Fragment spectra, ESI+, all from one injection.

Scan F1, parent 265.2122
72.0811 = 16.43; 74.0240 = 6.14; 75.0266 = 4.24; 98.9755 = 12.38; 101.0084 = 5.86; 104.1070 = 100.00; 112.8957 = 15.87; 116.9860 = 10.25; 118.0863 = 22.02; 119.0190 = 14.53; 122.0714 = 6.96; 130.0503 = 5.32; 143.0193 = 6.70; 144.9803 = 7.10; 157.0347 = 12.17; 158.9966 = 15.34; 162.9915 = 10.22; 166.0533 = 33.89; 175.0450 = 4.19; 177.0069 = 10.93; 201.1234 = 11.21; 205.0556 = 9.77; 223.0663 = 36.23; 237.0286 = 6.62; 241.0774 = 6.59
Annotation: Low-mass fragments fit 122.0714 C6H8N3+, 118.0863 C5H12NO2+, 104.1070 C5H14NO+, 72.0811 C4H10N+. Commonly read as 104.1070 (choline), though other structures fit. Formula: undetermined. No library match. Retention time: 0.3 min.

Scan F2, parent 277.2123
70.0654 = 14.23 = C4H8N+; 84.0446 = 4.10 = C4H6NO+; 84.0809 = 29.39 = C5H10N+; 104.1070 = 92.92 = C5H14NO+; 112.0870 = 9.77; 118.0863 = 8.61 = C5H12NO2+; 130.0866 = 13.61 = C6H12NO2+; 130.0974 = 92.92; 134.1177 = 7.60 = C6H16NO2+; 143.0189 = 6.99; 145.0344 = 4.64; 148.0968 = 100.00 = C6H14NO3+; 157.0348 = 4.16; 160.1085 = 4.99; 161.0295 = 4.68; 213.1231 = 7.15
Annotation: Tentative composition C13H29N2O4+. Retention time: 0.3 min.

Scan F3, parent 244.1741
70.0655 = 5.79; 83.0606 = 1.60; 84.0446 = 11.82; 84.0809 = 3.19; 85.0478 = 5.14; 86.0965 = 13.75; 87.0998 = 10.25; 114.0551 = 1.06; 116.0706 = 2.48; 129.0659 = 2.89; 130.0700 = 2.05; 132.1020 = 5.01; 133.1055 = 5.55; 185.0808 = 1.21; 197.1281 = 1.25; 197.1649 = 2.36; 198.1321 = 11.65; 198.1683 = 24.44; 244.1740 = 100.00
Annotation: Losses from the precursor: CH2O2 to 198.1683, C2H6O to 198.1321. Low-mass fragments fit 86.0965 C5H12N+, 84.0809 C5H10N+, 84.0446 C4H6NO+, 70.0655 C4H8N+. Commonly read as 86.0965 (leucine or isoleucine immonium), 84.0446 (glutamate or glutamine fragment), 70.0655 (proline immonium), though other structures fit. Formula: undetermined. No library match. Retention time: 0.6 min.

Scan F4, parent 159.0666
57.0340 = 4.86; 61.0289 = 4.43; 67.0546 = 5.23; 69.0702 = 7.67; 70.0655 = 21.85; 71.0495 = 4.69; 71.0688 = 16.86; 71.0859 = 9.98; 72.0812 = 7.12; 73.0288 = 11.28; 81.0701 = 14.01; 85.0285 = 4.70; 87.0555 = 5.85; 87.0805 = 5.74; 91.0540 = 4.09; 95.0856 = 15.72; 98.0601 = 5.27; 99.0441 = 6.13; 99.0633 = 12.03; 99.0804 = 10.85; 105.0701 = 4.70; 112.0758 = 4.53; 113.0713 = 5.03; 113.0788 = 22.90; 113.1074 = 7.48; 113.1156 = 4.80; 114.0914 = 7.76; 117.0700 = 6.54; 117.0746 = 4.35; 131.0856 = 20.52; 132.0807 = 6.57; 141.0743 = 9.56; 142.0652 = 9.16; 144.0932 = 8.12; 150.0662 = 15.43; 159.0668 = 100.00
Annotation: Low-mass fragments fit 142.0652 C10H8N+, 117.0700 C9H9+, 105.0701 C8H9+, 99.0804 C6H11O+, 99.0441 C5H7O2+, 98.0601 C5H8NO+, 95.0856 C7H11+, 91.0540 C7H7+, 87.0805 C5H11O+, 85.0285 C4H5O2+, 81.0701 C6H9+, 73.0288 C3H5O2+, 71.0859 C5H11+, 71.0495 C4H7O+, 69.0702 C5H9+, 67.0546 C5H7+, 61.0289 C2H5O2+. Commonly read as 91.0540 (benzyl or tropylium), though other structures fit. Formula: undetermined. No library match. Retention time: 0.6 min.

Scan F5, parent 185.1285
71.0495 = 4.25 = C4H7O+; 72.0811 = 11.10 = C4H10N+; 81.0701 = 4.34 = C6H9+; 86.0965 = 67.43 = C5H12N+ loss of C4H5NO2; 97.0285 = 11.05 = C5H5O2+ loss of C4H12N2; 98.0600 = 7.34 = C5H8NO+ loss of C4H9NO; 100.0757 = 7.01 = C5H10NO+ loss of C4H7NO; 107.0855 = 4.86 = C8H11+ loss of CH6N2O2; 109.0648 = 4.92 = C7H9O+ loss of C2H8N2O; 121.1012 = 7.53; 125.0964 = 4.78 = C8H13O+ loss of CH4N2O; 125.1074 = 22.60 = C7H13N2+ loss of C2H4O2; 126.0914 = 100.00 = C7H12NO+ loss of C2H5NO; 141.0182 = 8.07; 143.1179 = 13.16 = C7H15N2O+ loss of C2H2O; 185.1293 = 16.98 = precursor
Annotation: Likely formula C9H16N2O2 ([M+H]+, ion C9H17N2O2+). Retention time: 0.6 min.
Structure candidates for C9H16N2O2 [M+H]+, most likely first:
N-[3-(2-oxopyrrolidin-1-yl)propyl]acetamide, CC(=O)NCCCN1CCCC1=O (21%)
N-(4-acetamidobutyl)prop-2-enamide, C=CC(=O)NCCCCNC(C)=O (in silico) (3%)
not listed (76%)

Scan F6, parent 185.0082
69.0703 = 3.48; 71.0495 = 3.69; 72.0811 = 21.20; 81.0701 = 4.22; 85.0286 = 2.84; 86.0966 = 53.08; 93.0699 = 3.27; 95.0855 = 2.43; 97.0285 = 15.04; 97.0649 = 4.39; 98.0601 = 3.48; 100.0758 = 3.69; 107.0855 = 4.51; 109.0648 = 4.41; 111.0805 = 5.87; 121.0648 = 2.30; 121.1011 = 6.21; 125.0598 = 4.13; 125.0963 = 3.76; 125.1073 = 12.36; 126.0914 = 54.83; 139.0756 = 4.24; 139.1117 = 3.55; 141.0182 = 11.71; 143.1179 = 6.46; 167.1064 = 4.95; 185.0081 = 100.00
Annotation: Losses from the precursor: CO2 to 141.0182. Low-mass fragments fit 141.0182 C6H5O4+, 97.0285 C5H5O2+. Formula: undetermined. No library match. Retention time: 0.8 min.

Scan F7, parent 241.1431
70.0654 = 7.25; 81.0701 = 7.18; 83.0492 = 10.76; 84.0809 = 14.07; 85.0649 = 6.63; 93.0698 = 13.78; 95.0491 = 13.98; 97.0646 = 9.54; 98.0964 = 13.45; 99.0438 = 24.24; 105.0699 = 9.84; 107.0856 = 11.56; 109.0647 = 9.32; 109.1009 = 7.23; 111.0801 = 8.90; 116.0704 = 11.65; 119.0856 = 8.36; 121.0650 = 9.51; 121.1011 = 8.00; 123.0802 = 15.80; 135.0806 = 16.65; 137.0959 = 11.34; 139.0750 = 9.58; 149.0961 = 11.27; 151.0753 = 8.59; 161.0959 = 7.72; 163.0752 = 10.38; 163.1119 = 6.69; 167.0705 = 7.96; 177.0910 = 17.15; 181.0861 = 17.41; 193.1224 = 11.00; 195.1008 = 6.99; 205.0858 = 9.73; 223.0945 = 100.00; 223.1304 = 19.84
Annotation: Low-mass fragments fit 167.0705 C9H11O3+, 163.1119 C11H15O+, 151.0753 C9H11O2+, 149.0961 C10H13O+, 137.0959 C9H13O+, 135.0806 C9H11O+, 123.0802 C8H11O+, 121.0650 C8H9O+, 119.0856 C9H11+, 111.0801 C7H11O+, 109.1009 C8H13+, 109.0647 C7H9O+, 107.0856 C8H11+, 105.0699 C8H9+, 99.0438 C5H7O2+, 98.0964 C6H12N+, 97.0646 C6H9O+, 95.0491 C6H7O+, 93.0698 C7H9+, 85.0649 C5H9O+, 84.0809 C5H10N+, 83.0492 C5H7O+, 81.0701 C6H9+, 70.0654 C4H8N+. Formula: undetermined. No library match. Retention time: 1.0 min.

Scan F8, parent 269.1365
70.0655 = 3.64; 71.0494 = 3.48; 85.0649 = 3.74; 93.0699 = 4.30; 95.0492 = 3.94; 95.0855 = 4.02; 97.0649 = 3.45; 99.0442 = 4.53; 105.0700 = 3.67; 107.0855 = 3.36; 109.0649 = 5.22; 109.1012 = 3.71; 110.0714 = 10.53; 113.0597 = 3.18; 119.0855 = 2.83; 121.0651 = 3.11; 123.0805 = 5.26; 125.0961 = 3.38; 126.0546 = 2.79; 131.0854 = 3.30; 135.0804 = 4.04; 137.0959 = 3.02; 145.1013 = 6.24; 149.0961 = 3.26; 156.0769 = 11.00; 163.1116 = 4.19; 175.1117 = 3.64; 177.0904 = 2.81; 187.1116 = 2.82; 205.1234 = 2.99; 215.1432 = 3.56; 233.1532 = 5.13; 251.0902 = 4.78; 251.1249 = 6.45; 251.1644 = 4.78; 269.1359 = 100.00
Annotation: Losses from the precursor: H2O to 251.1249. Low-mass fragments fit 163.1116 C11H15O+, 156.0769 C6H10N3O2+, 149.0961 C10H13O+, 137.0959 C9H13O+, 135.0804 C9H11O+, 125.0961 C8H13O+, 123.0805 C8H11O+, 119.0855 C9H11+, 113.0597 C6H9O2+, 110.0714 C5H8N3+, 109.1012 C8H13+, 109.0649 C7H9O+, 107.0855 C8H11+, 105.0700 C8H9+, 99.0442 C5H7O2+, 97.0649 C6H9O+, 95.0855 C7H11+, 95.0492 C6H7O+, 93.0699 C7H9+, 85.0649 C5H9O+, 71.0494 C4H7O+, 70.0655 C4H8N+. Commonly read as 110.0714 (histidine immonium), 70.0655 (proline immonium), though other structures fit. Formula candidates: C10H17N6O3+ (71% of fragment height). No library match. Retention time: 1.3 min.

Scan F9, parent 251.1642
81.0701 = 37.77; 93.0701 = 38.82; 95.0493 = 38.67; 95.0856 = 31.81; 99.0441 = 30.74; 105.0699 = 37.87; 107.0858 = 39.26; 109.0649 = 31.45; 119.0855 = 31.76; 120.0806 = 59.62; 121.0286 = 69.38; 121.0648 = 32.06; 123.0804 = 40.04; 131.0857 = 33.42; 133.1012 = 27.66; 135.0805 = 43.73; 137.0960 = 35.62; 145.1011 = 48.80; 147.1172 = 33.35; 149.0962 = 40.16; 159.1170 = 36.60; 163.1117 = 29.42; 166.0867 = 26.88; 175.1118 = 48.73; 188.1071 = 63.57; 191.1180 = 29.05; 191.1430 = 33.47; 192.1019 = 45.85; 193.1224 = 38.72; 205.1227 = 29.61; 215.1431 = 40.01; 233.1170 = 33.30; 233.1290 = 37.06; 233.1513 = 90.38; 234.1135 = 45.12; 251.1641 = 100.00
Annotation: Losses from the precursor: 2 H2O to 215.1431, C2H6O to 205.1227, C2H4O2 to 191.1430. Low-mass fragments fit 163.1117 C11H15O+, 149.0962 C10H13O+, 137.0960 C9H13O+, 135.0805 C9H11O+, 123.0804 C8H11O+, 121.0648 C8H9O+, 119.0855 C9H11+, 109.0649 C7H9O+, 107.0858 C8H11+, 105.0699 C8H9+, 99.0441 C5H7O2+, 95.0856 C7H11+, 95.0493 C6H7O+, 93.0701 C7H9+, 81.0701 C6H9+. Formula: undetermined. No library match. Retention time: 1.4 min.

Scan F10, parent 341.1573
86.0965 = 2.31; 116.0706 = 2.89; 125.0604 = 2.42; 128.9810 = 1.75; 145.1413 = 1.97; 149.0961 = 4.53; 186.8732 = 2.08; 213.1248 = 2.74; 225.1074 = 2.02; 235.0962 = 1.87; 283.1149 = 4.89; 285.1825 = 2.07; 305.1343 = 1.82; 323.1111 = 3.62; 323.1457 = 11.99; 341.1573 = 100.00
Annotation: Losses from the precursor: H2O to 323.1457. Low-mass fragments fit 149.0961 C10H13O+, 116.0706 C5H10NO2+, 86.0965 C5H12N+. Commonly read as 86.0965 (leucine or isoleucine immonium), though other structures fit. Formula: undetermined. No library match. Retention time: 1.5 min.

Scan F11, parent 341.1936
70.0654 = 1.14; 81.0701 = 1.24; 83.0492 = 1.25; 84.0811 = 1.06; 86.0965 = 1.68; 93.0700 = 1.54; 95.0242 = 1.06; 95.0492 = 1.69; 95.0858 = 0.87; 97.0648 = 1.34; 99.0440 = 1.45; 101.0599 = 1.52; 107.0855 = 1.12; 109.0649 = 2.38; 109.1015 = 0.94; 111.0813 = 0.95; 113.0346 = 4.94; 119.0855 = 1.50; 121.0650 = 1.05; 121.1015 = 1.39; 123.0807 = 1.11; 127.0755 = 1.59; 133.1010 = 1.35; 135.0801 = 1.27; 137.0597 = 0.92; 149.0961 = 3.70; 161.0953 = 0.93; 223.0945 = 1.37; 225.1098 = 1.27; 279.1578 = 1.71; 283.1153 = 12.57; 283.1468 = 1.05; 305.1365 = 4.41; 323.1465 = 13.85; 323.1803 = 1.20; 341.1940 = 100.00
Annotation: Low-mass fragments fit 149.0961 C10H13O+, 137.0597 C8H9O2+, 135.0801 C9H11O+, 127.0755 C7H11O2+, 123.0807 C8H11O+, 121.0650 C8H9O+, 119.0855 C9H11+, 113.0346 C4H5N2O2+, 109.1015 C8H13+, 109.0649 C7H9O+, 107.0855 C8H11+, 101.0599 C5H9O2+, 99.0440 C5H7O2+, 97.0648 C6H9O+, 95.0858 C7H11+, 95.0492 C6H7O+, 95.0242 C4H3N2O+, 93.0700 C7H9+, 86.0965 C5H12N+, 84.0811 C5H10N+, 83.0492 C5H7O+, 81.0701 C6H9+, 70.0654 C4H8N+. Formula: undetermined. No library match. Retention time: 2.5 min.

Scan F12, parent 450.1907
74.0062 = 5.14 = C2H4NS+; 76.0396 = 9.78 = C2H6NO2+; 84.0445 = 11.73 = C4H6NO+; 92.0166 = 9.36 = C2H6NOS+; 99.0554 = 47.56 = C4H7N2O+; 127.0502 = 13.02 = C5H7N2O2+; 130.0499 = 59.96 = C5H8NO3+; 131.0452 = 7.24 = C4H7N2O3+; 145.0608 = 100.00 = C5H9N2O3+; 149.0379 = 6.29; 153.0659 = 13.02 = C7H9N2O2+; 159.0838 = 5.60 = C8H15OS+; 160.0062 = 4.33 = C5H6NO3S+; 177.0329 = 90.62; 178.0168 = 16.66 = C5H8NO4S+; 181.0608 = 13.13 = C8H9N2O3+; 195.0434 = 33.47; 199.0714 = 25.02 = C8H11N2O4+; 256.0927 = 9.44 = C10H14N3O5+; 274.1035 = 12.07 = C10H16N3O6+; 285.1265 = 4.91 = C13H21N2O3S+; 288.0647 = 10.57 = C10H14N3O5S+; 303.1373 = 4.67 = C13H23N2O4S+; 306.0755 = 17.61 = C10H16N3O6S+
Annotation: Likely formula C18H31N3O8S ([M+H]+, ion C18H32N3O8S+). Retention time: 2.7 min.

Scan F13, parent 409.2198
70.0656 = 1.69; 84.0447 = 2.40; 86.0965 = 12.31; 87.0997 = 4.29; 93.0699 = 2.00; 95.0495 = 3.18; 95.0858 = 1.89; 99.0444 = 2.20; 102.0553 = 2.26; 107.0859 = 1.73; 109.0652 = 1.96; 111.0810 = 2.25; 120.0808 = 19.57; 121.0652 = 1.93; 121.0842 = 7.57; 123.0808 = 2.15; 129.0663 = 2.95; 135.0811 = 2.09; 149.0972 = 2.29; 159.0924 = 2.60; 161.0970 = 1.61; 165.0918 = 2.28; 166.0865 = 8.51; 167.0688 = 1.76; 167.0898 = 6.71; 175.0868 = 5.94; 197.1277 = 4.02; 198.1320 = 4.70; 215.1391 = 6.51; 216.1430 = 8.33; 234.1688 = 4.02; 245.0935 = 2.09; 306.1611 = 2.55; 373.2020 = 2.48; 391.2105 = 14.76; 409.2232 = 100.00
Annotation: Low-mass fragments fit 166.0865 C9H12NO2+, 129.0663 C5H9N2O2+, 123.0808 C8H11O+, 121.0652 C8H9O+, 120.0808 C8H10N+, 109.0652 C7H9O+, 107.0859 C8H11+, 102.0553 C4H8NO2+, 99.0444 C5H7O2+, 95.0858 C7H11+, 95.0495 C6H7O+, 93.0699 C7H9+, 86.0965 C5H12N+, 84.0447 C4H6NO+. Commonly read as 120.0808 (phenylalanine immonium), 86.0965 (leucine or isoleucine immonium), though other structures fit. Formula: undetermined. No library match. Retention time: 2.9 min.

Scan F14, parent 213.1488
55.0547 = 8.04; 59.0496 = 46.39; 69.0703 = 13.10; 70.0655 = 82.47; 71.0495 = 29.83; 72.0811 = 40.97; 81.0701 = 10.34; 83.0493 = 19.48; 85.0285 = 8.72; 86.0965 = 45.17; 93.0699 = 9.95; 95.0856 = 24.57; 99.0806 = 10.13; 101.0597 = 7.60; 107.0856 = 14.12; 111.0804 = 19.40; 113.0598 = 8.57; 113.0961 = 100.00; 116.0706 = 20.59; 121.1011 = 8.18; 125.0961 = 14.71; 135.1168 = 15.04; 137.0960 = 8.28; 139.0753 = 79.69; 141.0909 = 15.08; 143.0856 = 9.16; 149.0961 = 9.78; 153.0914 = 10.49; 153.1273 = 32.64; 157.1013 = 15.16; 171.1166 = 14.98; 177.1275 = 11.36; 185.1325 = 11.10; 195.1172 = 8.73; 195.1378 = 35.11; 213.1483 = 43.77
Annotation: Losses from the precursor: H2O to 195.1378, 2 H2O to 177.1275, C2H4O2 to 153.1273. Low-mass fragments fit 153.1273 C10H17O+, 153.0914 C9H13O2+, 141.0909 C8H13O2+, 139.0753 C8H11O2+, 137.0960 C9H13O+, 125.0961 C8H13O+, 113.0961 C7H13O+, 113.0598 C6H9O2+, 111.0804 C7H11O+, 107.0856 C8H11+, 101.0597 C5H9O2+, 99.0806 C6H11O+, 95.0856 C7H11+, 93.0699 C7H9+, 85.0285 C4H5O2+, 83.0493 C5H7O+, 81.0701 C6H9+, 71.0495 C4H7O+, 69.0703 C5H9+, 59.0496 C3H7O+. Formula: undetermined. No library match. Retention time: 2.9 min.

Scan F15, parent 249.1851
81.0701 = 54.44 = C6H9+; 93.0700 = 59.35 = C7H9+; 95.0492 = 28.98 = C6H7O+; 95.0855 = 62.10 = C7H11+; 99.0441 = 29.63 = C5H7O2+; 105.0700 = 40.93 = C8H9+; 107.0856 = 85.58 = C8H11+; 109.0648 = 40.36 = C7H9O+; 109.1013 = 36.00 = C8H13+; 119.0856 = 59.81 = C9H11+; 121.0648 = 33.99 = C8H9O+; 121.1012 = 55.03; 123.0805 = 33.35 = C8H11O+; 133.1012 = 54.86; 135.0805 = 54.31 = C9H11O+; 135.1168 = 53.34; 145.1012 = 53.17; 147.0804 = 43.87 = C10H11O+; 147.1168 = 42.81; 149.0962 = 40.99 = C10H13O+; 157.1012 = 31.24; 161.0962 = 49.24 = C11H13O+ loss of C5H12O; 161.1324 = 28.41; 163.1119 = 43.04 = C11H15O+ loss of C5H10O; 171.1169 = 47.80 = C13H15+ loss of C3H10O2; 173.0963 = 32.97; 175.1118 = 35.79 = C12H15O+ loss of C4H10O; 185.1326 = 34.14 = C14H17+ loss of C2H8O2; 189.1274 = 78.34 = C13H17O+ loss of C3H8O; 189.1635 = 30.99 = C14H21+ loss of C2H4O2; 191.1066 = 43.87 = C12H15O2+ loss of C4H10; 203.1431 = 56.05 = C14H19O+ loss of C2H6O; 213.1278 = 36.21; 231.1383 = 99.24; 231.1736 = 36.17 = C16H23O+ loss of H2O; 249.1849 = 100.00 = precursor
Annotation: Ion formula C16H25O2+; adduct and structure open. Retention time: 3.1 min.

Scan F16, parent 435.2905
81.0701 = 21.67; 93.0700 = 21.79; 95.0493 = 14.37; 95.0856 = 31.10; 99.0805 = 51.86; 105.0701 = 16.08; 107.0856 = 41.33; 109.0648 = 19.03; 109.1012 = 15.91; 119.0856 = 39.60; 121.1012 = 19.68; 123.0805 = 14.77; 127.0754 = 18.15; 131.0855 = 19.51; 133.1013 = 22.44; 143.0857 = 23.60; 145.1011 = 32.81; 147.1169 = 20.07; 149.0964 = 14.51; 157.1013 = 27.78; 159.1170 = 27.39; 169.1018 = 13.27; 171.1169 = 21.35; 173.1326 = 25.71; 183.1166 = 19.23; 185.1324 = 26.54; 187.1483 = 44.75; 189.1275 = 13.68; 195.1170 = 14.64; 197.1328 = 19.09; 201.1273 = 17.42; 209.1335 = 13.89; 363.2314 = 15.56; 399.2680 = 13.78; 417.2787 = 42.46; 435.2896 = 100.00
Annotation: Losses from the precursor: H2O to 417.2787. Low-mass fragments fit 171.1169 C13H15+, 157.1013 C12H13+, 149.0964 C10H13O+, 143.0857 C11H11+, 127.0754 C7H11O2+, 123.0805 C8H11O+, 119.0856 C9H11+, 109.1012 C8H13+, 109.0648 C7H9O+, 107.0856 C8H11+, 105.0701 C8H9+, 99.0805 C6H11O+, 95.0856 C7H11+, 95.0493 C6H7O+, 93.0700 C7H9+, 81.0701 C6H9+. Formula: undetermined. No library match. Retention time: 3.2 min.

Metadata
Source given for the study: environmental samples
Acquired on: Q Exactive
Preparation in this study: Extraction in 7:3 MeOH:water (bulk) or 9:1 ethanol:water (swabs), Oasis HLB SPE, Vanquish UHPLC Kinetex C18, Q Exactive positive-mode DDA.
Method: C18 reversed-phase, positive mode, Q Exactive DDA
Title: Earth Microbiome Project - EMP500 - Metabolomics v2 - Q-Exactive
